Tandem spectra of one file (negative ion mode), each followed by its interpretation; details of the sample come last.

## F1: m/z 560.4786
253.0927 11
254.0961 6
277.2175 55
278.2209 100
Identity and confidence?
Reads as multiply charged ion. This ion alone may not settle the call. The spectrum may be mixed. Eluted at 6.6 min. Collision energy 30.

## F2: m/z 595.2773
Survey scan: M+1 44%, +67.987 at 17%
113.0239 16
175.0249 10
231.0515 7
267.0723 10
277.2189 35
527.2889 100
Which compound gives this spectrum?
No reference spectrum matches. Ranked ion formulas (unconfirmed): C27H47O12S- (score 0.18, explains 100%). Fragments with one fitting formula: 113.0239 C5H5O3-. Commonly read as 113.0239 (hexuronic acid or hexose fragment), though other structures fit. Eluted at 6.5 min. Collision energy 30.

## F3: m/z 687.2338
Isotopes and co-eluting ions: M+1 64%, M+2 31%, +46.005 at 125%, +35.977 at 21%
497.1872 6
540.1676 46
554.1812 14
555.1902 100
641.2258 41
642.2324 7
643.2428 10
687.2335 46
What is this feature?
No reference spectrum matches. Formula: undetermined. Losses from the precursor: CO2 to 643.2428, CH2O2 to 641.2258, C5H8O4 to 555.1902. Eluted at 6.5 min. Collision energy 30.

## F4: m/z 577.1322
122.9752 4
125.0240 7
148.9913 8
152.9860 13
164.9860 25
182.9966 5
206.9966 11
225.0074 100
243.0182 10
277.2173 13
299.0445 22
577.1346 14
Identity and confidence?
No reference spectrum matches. Ranked ion formulas (unconfirmed): C26H29N2O9S2- (score 0.09, explains 100%). The spectrum may be mixed. Eluted at 6.8 min. Collision energy 30.

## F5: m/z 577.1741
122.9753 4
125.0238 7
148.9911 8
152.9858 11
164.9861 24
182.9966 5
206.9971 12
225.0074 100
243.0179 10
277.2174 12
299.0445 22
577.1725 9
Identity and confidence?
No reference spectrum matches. Ranked ion formulas (unconfirmed): C28H33O11S- (score 0.22, explains 100%). The spectrum may be mixed. Eluted at 6.8 min. Collision energy 30.

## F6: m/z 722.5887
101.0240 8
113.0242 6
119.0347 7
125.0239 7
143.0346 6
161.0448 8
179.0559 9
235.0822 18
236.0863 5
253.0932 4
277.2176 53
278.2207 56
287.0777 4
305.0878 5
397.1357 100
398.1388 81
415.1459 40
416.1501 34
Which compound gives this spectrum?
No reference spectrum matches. Formula: undetermined. Fragments with one fitting formula: 113.0242 C5H5O3-, 101.0240 C4H5O3-. The spectrum may be mixed. Eluted at 6.4 min. Collision energy 30.

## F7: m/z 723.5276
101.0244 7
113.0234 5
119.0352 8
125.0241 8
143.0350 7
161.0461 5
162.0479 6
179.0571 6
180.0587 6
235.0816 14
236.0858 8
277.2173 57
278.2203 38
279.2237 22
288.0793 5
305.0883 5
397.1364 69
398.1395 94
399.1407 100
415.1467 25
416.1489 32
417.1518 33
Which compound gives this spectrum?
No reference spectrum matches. Formula: undetermined. Fragments with one fitting formula: 113.0234 C5H5O3-, 101.0244 C4H5O3-. The spectrum may be mixed. Eluted at 6.3 min. Collision energy 30.

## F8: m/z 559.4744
253.0926 10
277.2175 100 C18H29O2-
What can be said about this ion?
[M-H]- of C36H64O4; a weak lead is CCC=CCC=CCC=CCCCCCCCC(=O)OC(CCCCCCCC)CCCCCCCCC(=O)O or something close to it. The spectrum may be mixed. Eluted at 6.7 min. Collision energy 30.
Ranked candidates for C36H64O4 [M-H]-: CCC=CCC=CCC=CCCCCCCCC(=O)OC(CCCCCCCCCCCCCCC)CC(=O)O (0.30) | CCC=CCC=CCC=CCCCCCCCC(=O)OC(CCCCCC)CCCCCCCCCCC(=O)O (0.07) | CCC=CCC=CCC=CCCCCCCCC(=O)OC(CCCCCCCCC)CCCCCCCC(=O)O (0.06) | CCC=CCC=CCC=CCCCCCCCC(=O)OC(CCCCCCCCCCCCCCCC)C(=O)O (0.04) | CCC=CCC=CCC=CCCCCCCCC(=O)OC(CCCCCCCC)CCCCCCCCC(=O)O (0.03) | something else (0.50)

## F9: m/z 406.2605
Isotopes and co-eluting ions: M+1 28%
102.0562 41 C4H8NO2-
128.0354 84 C5H6NO3-
143.2010 12
277.2153 100 C18H29O2-
Which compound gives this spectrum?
Composition C23H36NO5-; not identified further. Eluted at 6.5 min. Collision energy 30.

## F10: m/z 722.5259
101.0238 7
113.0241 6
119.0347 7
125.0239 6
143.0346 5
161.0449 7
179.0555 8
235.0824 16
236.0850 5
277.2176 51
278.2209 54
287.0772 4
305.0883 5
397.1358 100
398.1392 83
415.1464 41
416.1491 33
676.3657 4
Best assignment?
Reads as multiply charged ion. This ion alone may not settle the call. The spectrum may be mixed. Eluted at 6.3 min. Collision energy 30.

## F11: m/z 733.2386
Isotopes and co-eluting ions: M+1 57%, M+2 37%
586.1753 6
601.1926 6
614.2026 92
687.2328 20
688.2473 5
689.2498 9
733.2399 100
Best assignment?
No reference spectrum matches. Ranked ion formulas (unconfirmed): C46H38O7P- (score 0.24, explains 100%). Losses from the precursor: CH2O2 to 687.2328. Eluted at 6.4 min. Collision energy 30.

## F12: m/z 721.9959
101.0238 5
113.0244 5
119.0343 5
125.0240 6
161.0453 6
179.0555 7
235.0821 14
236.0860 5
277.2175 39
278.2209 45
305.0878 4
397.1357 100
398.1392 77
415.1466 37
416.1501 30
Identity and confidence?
Reads as multiply charged ion. This ion alone may not settle the call. The spectrum may be mixed. Eluted at 6.3 min. Collision energy 30.

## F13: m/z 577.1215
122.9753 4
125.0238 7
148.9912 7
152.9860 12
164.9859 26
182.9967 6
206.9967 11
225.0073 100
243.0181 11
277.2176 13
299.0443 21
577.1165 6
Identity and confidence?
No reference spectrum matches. Ranked ion formulas (unconfirmed): C23H29O15S- (score 0.41, explains 100%). The spectrum may be mixed. Eluted at 6.7 min. Collision energy 30.

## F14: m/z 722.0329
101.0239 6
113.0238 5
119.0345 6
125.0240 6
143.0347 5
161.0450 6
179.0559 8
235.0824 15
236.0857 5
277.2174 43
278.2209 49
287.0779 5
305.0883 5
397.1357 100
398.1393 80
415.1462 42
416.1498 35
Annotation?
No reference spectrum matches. Formula: undetermined. Fragments with one fitting formula: 113.0238 C5H5O3-, 101.0239 C4H5O3-. The spectrum may be mixed. Eluted at 6.2 min. Collision energy 30.

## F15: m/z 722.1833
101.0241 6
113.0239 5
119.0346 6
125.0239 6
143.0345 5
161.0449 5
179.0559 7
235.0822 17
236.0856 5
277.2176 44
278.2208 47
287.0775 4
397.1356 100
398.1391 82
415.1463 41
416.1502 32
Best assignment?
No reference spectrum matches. Formula: undetermined. Fragments with one fitting formula: 113.0239 C5H5O3-, 101.0241 C4H5O3-. The spectrum may be mixed. Eluted at 6.3 min. Collision energy 30.

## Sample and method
Sample origin: Ipomoea batatas
MS platform: Shimadzu LCMS-9030
Sample metadata: strain: Bellevue; extract: 80% methanol; method: reversed-phase C18, negative mode, Shimadzu LCMS-9030 qTOF; material: leaves; number: 2; chromatography: Reversed phase; Shim pack Velox C18 (100 x 2.1 mm, 2.7 um)
Data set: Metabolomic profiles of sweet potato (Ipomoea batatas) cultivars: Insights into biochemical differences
